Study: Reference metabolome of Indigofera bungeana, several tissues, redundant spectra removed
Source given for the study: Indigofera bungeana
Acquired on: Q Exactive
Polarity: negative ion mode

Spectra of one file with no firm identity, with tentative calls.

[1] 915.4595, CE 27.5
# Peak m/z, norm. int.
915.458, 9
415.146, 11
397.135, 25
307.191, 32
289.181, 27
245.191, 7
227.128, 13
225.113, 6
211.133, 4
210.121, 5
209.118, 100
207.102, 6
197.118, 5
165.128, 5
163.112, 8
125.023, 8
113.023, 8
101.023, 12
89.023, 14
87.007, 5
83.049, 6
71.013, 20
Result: Ion formula probably C45H71O19-.
Peak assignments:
915.458: C45H71O19- (precursor)
415.146: C15H27O13-
397.135: C15H25O12-
307.191: C18H27O4-
289.181: C18H25O3-
245.191: C17H25O-
227.128: C12H19O4-
225.113: C12H17O4-
211.133: C12H19O3-
209.118: C12H17O3-
207.102: C12H15O3-
197.118: C11H17O3-
165.128: C11H17O-
163.112: C11H15O-

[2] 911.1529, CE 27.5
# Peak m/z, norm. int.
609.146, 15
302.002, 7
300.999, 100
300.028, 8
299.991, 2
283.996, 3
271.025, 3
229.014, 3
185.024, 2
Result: Ion formula probably C41H35O24-.

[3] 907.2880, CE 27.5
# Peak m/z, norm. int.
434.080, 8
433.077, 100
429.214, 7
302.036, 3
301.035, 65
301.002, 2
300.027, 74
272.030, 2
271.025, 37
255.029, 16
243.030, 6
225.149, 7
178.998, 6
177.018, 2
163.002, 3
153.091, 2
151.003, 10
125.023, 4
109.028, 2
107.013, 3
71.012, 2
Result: Ion formula probably C42H51O22-.
Peak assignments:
433.077: C20H17O11-
429.214: C21H33O9-
301.035: C15H9O7-
300.027: C15H8O7-•
243.030: C13H7O5-
225.149: C13H21O3-

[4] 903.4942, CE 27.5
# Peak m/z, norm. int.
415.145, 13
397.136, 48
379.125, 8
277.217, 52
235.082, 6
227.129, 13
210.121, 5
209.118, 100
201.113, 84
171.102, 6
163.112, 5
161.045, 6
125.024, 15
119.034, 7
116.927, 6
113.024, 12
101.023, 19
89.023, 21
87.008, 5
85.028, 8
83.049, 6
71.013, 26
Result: Ion formula probably C45H75O18-.
Peak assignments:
415.145: C15H27O13-
397.136: C15H25O12-
379.125: C15H23O11-
277.217: C18H29O2-
235.082: C9H15O7-
227.129: C12H19O4-
209.118: C12H17O3-
201.113: C10H17O4-
171.102: C9H15O3-
163.112: C11H15O-
161.045: C6H9O5-
125.024: C6H5O3-
113.024: C5H5O3-

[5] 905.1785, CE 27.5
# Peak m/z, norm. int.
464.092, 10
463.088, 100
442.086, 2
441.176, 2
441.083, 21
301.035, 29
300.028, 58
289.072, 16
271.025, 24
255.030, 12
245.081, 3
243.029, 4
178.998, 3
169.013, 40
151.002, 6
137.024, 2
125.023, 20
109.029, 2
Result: Ion formula probably C43H37O22-.
Peak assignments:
463.088: C21H19O12-
441.083: C22H17O10-
301.035: C15H9O7-
300.028: C15H8O7-•
289.072: C15H13O6-
169.013: C7H5O5-

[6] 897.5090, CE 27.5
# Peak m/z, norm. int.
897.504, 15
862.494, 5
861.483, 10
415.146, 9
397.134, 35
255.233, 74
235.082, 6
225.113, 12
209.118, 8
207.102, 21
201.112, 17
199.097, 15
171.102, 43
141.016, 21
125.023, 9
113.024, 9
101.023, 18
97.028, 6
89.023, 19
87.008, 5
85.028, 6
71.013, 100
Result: Likely formula C43H78O19 ([M-H]-, ion C43H77O19-).
Peak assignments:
897.504: C43H77O19- (precursor)
415.146: C15H27O13-
397.134: C15H25O12-
255.233: C16H31O2-
235.082: C9H15O7-
225.113: C12H17O4-
209.118: C12H17O3-
207.102: C12H15O3-
201.112: C10H17O4-
199.097: C10H15O4-
171.102: C9H15O3-
125.023: C6H5O3-
113.024: C5H5O3-

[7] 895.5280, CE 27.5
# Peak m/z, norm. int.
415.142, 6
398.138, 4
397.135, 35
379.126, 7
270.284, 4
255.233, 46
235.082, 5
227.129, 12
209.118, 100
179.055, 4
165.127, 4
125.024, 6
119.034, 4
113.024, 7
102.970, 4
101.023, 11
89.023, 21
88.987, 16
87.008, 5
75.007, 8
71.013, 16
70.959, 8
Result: Ion formula probably C44H79O18-.
Peak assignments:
397.135: C15H25O12-
255.233: C16H31O2-
235.082: C9H15O7-
227.129: C12H19O4-
209.118: C12H17O3-
125.024: C6H5O3-
113.024: C5H5O3-

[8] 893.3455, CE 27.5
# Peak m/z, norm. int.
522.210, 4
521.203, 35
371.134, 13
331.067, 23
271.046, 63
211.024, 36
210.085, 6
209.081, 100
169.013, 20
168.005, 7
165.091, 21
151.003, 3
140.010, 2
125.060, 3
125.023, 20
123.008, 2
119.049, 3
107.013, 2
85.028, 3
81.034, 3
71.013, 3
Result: Ion formula probably C43H57O20-.
Peak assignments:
521.203: C26H33O11-
371.134: C17H23O9-
331.067: C13H15O10-
271.046: C11H11O8-
211.024: C9H7O6-
209.081: C11H13O4-
169.013: C7H5O5-
165.091: C10H13O2-

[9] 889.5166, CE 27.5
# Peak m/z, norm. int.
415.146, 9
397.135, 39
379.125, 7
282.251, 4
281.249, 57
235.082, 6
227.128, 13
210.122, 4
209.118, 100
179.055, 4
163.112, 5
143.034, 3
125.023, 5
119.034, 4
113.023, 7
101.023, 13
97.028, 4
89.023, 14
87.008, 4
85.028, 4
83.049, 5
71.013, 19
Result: Ion formula probably C45H77O17-.
Peak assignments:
415.146: C15H27O13-
397.135: C15H25O12-
379.125: C15H23O11-
281.249: C18H33O2-
235.082: C9H15O7-
227.128: C12H19O4-
209.118: C12H17O3-
163.112: C11H15O-

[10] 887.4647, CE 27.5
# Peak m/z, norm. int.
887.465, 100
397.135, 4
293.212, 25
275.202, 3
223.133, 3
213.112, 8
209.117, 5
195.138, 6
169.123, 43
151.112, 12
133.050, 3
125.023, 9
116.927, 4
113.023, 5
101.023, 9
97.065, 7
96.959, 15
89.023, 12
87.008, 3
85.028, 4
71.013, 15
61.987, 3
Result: Ion formula probably C44H71O18-.

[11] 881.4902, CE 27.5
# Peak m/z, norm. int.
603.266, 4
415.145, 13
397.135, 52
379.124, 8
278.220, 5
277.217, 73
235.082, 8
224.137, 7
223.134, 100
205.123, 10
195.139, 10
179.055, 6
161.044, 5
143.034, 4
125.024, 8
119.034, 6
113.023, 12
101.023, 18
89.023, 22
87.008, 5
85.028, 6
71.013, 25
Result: Ion formula probably C46H73O16-.
Peak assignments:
603.266: C28H43O14-
415.145: C15H27O13-
397.135: C15H25O12-
379.124: C15H23O11-
277.217: C18H29O2-
235.082: C9H15O7-
223.134: C13H19O3-
205.123: C13H17O2-
195.139: C12H19O2-
179.055: C6H11O6-
125.024: C6H5O3-

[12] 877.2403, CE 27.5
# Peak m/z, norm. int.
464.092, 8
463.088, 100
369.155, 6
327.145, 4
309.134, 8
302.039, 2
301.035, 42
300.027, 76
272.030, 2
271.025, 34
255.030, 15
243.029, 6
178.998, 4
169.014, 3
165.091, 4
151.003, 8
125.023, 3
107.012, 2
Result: Ion formula probably C40H45O22-.
Peak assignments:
463.088: C21H19O12-
369.155: C18H25O8-
327.145: C16H23O7-
309.134: C16H21O6-
301.035: C15H9O7-
300.027: C15H8O7-•
243.029: C13H7O5-

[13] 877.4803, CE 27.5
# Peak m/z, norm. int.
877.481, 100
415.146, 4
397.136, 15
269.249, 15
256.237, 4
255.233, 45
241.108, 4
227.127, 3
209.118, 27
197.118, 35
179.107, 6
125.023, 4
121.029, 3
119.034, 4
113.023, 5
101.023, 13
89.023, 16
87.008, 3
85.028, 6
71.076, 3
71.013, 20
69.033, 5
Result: Ion formula probably C43H73O18-.
Peak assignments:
877.481: C43H73O18- (precursor)
415.146: C15H27O13-
397.136: C15H25O12-
269.249: C17H33O2-
255.233: C16H31O2-
241.108: C12H17O5-
209.118: C12H17O3-
197.118: C11H17O3-
179.107: C11H15O2-
121.029: C7H5O2-
119.034: C4H7O4-

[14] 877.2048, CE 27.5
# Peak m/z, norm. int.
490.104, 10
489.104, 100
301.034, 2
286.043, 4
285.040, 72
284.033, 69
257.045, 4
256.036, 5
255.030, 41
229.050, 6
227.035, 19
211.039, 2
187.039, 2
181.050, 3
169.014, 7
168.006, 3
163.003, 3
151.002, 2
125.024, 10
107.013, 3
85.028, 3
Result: Ion formula probably C39H41O23-. Class: Flavonoids.
Peak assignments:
489.104: C23H21O12-
285.040: C15H9O6-
284.033: C15H8O6-•
257.045: C14H9O5-
229.050: C13H9O4-
227.035: C13H7O4-
169.014: C7H5O5-
125.024: C6H5O3-

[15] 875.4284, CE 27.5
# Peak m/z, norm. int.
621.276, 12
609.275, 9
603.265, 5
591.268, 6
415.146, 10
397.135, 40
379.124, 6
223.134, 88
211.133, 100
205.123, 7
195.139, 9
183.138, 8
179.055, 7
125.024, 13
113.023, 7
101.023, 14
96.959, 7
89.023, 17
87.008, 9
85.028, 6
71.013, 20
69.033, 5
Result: Ion formula probably C42H67O19-.
Peak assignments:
621.276: C28H45O15-
609.275: C27H45O15-
603.265: C28H43O14-
591.268: C27H43O14-
415.146: C15H27O13-
397.135: C15H25O12-
379.124: C15H23O11-
223.134: C13H19O3-
211.133: C12H19O3-
205.123: C13H17O2-
195.139: C12H19O2-
125.024: C6H5O3-

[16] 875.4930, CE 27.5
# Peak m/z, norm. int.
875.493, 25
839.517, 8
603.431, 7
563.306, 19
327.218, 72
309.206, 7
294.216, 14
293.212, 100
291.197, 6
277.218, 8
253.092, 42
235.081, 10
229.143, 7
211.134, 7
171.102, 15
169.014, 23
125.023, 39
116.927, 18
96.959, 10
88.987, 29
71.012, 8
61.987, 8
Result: Ion formula probably C45H76ClO14-.
Peak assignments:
875.493: C45H76ClO14- (precursor)
839.517: C45H75O14- (HCl lost)
563.306: C27H47O12-
327.218: C18H31O5-
293.212: C18H29O3-
291.197: C18H27O3-
277.218: C18H29O2-
253.092: C9H17O8-
211.134: C12H19O3-
171.102: C9H15O3-
169.014: C7H5O5-

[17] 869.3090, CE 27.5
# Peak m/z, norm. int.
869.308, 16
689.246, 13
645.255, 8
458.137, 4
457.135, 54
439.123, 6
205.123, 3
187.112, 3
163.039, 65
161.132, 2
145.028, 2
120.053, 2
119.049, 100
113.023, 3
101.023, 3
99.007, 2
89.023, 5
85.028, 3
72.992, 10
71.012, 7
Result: Ion formula probably C40H53O21-.
Peak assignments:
869.308: C40H53O21- (precursor)
689.246: C34H41O15-
645.255: C33H41O13-
457.135: C20H25O12-
163.039: C9H7O3-

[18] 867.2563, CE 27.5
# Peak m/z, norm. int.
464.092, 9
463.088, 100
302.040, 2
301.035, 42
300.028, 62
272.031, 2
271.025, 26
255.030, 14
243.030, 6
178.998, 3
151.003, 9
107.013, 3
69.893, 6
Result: Ion formula probably C39H47O22-. Class: Flavonoids.
Peak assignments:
463.088: C21H19O12-
301.035: C15H9O7-
300.028: C15H8O7-•
243.030: C13H7O5-

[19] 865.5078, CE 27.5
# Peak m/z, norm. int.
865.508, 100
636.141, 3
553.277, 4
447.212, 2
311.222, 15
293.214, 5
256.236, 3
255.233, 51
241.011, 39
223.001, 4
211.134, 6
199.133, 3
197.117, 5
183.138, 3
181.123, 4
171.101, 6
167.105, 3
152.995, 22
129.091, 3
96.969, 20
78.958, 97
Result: Ion formula probably C43H78O15P-.

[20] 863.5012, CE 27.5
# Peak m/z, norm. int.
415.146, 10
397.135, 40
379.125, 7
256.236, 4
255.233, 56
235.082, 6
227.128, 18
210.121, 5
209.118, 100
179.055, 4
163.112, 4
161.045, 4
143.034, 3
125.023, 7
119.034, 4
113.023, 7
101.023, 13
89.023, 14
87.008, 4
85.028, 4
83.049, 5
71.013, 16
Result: Ion formula probably C43H75O17-.
Peak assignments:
415.146: C15H27O13-
397.135: C15H25O12-
379.125: C15H23O11-
255.233: C16H31O2-
235.082: C9H15O7-
227.128: C12H19O4-
209.118: C12H17O3-

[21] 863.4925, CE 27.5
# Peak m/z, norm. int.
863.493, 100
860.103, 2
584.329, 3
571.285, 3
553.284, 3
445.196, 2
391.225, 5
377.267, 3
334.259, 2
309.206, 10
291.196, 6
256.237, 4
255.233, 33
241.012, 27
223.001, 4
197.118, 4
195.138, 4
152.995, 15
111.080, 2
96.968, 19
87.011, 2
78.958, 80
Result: Ion formula probably C43H76O15P-.

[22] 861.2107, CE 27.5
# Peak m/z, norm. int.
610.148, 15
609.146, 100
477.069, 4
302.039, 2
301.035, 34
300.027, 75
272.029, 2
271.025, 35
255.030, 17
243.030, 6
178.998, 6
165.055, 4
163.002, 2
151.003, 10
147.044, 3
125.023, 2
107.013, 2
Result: Likely formula C38H40O20 ([M+HCOO]-, ion C39H41O22-). Class: Flavonoids.
Peak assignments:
609.146: C27H29O16-
477.069: C21H17O13-
301.035: C15H9O7-
300.027: C15H8O7-•
243.030: C13H7O5-
